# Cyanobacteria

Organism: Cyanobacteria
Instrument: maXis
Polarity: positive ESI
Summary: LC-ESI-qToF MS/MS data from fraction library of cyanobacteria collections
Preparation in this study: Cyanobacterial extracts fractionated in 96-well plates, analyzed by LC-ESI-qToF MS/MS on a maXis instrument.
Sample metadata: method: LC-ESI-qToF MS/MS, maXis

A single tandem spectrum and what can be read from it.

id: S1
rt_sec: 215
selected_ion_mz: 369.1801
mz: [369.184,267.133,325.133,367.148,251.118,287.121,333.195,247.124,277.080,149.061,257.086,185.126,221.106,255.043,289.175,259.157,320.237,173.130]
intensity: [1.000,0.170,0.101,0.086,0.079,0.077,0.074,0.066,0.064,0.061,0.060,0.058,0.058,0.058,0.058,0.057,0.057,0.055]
Best ion formula, uncertain: C21H25N2O4+.
Annotated peaks: 149.061 = C9H9O2+; 173.130 = C8H17N2O2+; 185.126 = C9H17N2O2+; 221.106 = C15H13N2+; 247.124 = C17H15N2+; 251.118 = C16H15N2O+; 267.133 = C13H19N2O4+; 287.121 = C19H15N2O+ loss of C2H10O3; 369.184 = precursor
